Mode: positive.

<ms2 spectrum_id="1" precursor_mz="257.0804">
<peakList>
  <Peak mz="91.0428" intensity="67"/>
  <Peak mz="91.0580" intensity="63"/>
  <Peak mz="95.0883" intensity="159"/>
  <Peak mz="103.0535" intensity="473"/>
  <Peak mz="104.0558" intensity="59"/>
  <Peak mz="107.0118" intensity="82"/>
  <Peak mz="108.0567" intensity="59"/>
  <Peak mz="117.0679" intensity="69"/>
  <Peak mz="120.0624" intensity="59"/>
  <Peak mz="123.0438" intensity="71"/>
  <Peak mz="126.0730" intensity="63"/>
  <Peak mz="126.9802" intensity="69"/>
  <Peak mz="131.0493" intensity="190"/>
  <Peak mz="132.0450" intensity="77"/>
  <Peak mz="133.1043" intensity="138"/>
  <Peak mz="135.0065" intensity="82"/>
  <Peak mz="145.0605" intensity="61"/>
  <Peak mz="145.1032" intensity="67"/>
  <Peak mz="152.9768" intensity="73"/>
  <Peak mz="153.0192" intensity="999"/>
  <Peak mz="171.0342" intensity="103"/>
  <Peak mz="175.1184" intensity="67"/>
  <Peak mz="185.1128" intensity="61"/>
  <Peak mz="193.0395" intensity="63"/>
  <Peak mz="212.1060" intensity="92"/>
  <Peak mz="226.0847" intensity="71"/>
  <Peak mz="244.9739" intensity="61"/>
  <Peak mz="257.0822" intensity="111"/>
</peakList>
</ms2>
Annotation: Composition C15H13O4+; not identified further. RT 168 s.

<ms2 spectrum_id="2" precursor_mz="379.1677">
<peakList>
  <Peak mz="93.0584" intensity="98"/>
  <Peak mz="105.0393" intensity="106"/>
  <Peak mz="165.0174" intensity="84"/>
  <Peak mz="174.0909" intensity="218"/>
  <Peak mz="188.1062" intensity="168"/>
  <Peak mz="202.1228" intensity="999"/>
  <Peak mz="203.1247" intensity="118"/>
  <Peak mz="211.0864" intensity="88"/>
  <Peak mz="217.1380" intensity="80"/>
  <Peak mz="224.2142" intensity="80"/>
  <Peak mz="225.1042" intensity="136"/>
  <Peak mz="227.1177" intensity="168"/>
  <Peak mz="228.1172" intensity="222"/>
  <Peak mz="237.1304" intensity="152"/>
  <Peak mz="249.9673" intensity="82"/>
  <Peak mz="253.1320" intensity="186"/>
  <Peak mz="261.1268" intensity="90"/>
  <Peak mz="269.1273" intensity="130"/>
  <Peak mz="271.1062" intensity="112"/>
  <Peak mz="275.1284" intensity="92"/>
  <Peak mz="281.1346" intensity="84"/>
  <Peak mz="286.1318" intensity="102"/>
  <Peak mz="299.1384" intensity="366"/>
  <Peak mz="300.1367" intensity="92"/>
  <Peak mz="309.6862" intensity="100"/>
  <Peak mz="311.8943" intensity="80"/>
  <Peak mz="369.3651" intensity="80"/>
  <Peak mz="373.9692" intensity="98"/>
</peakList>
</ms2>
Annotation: Ranked ion formulas (unconfirmed): C19H27N2O4S+ (score 0.23, explains 80%). RT 169 s.

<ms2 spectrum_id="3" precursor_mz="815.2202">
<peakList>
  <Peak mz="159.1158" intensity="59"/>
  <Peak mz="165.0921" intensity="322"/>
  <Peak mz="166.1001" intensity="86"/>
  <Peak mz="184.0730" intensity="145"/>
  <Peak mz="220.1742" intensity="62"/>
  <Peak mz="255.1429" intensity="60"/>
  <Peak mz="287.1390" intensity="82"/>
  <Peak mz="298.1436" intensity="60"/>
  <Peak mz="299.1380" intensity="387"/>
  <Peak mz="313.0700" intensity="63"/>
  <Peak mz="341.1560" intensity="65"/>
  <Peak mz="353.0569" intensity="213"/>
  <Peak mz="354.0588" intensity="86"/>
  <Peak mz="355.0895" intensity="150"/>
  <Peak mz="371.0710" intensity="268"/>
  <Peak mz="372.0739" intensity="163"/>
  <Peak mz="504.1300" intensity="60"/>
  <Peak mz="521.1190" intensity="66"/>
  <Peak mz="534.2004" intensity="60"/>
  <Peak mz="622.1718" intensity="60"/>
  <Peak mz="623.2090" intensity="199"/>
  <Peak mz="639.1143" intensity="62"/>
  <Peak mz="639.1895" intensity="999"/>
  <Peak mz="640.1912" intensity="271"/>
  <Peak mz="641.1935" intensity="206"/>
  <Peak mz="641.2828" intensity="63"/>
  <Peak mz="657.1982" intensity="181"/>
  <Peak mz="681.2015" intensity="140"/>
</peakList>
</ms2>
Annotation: Losses from the precursor: C6H8O6 to 639.1895. Small ions: 159.1158 C12H15+. RT 170 s.

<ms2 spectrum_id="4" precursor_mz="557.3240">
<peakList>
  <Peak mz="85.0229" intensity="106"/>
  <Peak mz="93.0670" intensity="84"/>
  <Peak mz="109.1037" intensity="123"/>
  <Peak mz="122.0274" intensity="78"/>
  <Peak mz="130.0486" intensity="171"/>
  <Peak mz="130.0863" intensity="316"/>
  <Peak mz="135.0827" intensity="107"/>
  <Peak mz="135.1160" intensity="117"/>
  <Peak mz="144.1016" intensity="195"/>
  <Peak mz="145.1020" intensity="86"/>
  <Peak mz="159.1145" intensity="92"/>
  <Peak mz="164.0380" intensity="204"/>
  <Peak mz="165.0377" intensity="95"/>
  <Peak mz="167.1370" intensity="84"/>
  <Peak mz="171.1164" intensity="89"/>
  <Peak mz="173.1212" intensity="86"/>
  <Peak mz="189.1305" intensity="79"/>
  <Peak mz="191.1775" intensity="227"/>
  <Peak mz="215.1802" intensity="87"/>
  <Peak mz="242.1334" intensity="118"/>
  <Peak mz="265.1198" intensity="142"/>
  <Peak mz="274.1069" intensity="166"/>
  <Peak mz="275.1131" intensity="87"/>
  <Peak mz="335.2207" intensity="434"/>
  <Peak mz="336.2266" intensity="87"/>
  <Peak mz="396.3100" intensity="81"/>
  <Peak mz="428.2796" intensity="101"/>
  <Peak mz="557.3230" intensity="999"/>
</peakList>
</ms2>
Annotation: Losses from the precursor: C5H7NO3 to 428.2796. Small ions: 171.1164 C13H15+, 144.1016 C7H14NO2+, 135.1160 C10H15+, 130.0863 C6H12NO2+. RT 173 s.

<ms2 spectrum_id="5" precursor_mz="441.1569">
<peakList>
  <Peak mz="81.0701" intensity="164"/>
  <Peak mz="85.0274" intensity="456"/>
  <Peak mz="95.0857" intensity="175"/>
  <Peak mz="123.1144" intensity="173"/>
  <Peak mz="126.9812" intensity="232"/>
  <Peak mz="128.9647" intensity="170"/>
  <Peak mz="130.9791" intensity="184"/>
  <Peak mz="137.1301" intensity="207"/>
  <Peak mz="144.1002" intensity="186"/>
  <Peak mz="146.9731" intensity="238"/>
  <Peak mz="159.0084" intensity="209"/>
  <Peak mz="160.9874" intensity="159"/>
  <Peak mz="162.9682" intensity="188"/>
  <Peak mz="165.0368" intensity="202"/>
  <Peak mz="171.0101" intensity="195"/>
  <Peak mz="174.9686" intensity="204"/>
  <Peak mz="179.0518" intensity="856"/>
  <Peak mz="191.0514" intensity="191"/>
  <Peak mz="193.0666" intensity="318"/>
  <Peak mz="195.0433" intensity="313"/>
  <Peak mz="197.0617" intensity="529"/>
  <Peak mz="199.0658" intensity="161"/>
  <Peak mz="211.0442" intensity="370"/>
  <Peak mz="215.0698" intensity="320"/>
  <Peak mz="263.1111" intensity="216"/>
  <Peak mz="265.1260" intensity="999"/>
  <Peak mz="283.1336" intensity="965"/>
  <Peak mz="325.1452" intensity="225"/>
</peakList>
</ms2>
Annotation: Losses from the precursor: C6H8O6 to 265.1260. Small ions: 95.0857 C7H11+, 85.0274 C4H5O2+, 81.0701 C6H9+. RT 175 s.

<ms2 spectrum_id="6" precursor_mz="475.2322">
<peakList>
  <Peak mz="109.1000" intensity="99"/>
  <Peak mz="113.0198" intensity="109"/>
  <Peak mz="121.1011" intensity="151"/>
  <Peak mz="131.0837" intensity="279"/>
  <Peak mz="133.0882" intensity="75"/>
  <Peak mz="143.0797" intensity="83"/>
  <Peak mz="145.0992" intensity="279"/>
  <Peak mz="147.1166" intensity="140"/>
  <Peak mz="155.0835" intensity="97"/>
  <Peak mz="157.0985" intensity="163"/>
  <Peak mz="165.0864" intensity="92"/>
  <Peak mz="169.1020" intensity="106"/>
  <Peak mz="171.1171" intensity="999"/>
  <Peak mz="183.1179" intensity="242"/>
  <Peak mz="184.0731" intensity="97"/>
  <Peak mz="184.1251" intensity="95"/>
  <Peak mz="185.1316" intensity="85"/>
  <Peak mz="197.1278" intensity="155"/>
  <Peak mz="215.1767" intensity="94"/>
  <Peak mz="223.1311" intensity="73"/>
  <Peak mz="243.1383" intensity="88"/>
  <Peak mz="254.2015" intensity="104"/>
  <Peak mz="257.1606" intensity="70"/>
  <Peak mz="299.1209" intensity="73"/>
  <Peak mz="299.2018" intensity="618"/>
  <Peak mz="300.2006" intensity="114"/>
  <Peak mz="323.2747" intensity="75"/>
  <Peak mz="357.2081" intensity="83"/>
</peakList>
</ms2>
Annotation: Composition C26H35O8+; not identified further. A better scan would help confirm this. RT 178 s.

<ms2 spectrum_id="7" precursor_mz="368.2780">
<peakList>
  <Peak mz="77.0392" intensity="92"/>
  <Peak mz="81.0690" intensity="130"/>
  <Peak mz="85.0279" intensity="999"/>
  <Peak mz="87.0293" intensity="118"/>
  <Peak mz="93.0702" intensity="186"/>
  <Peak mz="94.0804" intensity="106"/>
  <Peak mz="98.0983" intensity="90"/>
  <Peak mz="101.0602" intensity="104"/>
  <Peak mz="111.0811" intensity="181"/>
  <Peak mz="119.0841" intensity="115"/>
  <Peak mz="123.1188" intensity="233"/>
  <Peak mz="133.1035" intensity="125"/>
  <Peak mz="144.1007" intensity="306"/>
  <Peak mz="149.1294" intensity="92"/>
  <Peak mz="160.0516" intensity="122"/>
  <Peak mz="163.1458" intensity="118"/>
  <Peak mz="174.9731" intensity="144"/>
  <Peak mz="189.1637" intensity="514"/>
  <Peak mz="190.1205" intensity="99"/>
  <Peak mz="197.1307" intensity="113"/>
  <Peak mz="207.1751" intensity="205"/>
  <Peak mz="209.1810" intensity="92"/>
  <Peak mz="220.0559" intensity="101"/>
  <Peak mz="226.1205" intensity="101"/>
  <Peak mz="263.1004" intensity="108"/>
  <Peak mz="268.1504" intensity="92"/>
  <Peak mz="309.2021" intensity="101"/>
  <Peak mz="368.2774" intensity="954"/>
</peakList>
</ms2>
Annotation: Tentative composition C21H38NO4+. Likely class: Fatty Acyls. RT 179 s.
Assigned peaks: 77.0392 = C6H5+ | 81.0690 = C6H9+ | 85.0279 = C4H5O2+ | 93.0702 = C7H9+ | 101.0602 = C5H9O2+ | 111.0811 = C7H11O+ | 144.1007 = C7H14NO2+ | 160.0516 = C10H8O2+• | 189.1637 = C14H21+ | 226.1205 = C12H18O4+• | 368.2774 = precursor

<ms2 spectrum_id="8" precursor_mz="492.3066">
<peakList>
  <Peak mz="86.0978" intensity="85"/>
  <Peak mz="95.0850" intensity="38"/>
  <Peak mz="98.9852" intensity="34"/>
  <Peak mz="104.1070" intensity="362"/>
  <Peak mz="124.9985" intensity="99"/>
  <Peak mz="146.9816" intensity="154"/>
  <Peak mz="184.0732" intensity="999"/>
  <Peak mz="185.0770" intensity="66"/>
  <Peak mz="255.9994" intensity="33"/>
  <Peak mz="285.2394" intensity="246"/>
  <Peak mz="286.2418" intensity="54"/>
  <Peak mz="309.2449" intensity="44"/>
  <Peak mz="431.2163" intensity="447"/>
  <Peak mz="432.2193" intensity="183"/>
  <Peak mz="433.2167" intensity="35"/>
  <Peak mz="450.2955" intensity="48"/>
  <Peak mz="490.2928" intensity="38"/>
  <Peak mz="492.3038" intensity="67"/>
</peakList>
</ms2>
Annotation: Tentatively the lipid LPC 16:2 (C24H46NO7P, [M+H]+). RT 181 s.
Assigned peaks: 104.1070 = C5H14NO+ | 184.0732 = C5H15NO4P+ | 450.2955 = C22H45NO6P+ (loss of C2H2O) | 492.3038 = precursor

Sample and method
Sample origin: Mus musculus
Instrument: impact
Study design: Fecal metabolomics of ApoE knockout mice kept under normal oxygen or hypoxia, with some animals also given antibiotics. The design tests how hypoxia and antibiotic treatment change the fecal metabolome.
Material: feces
Genotype: ApoE knockout
Data set: ApoE-Knockout Mice Hypoxia Antibiotics
Accession: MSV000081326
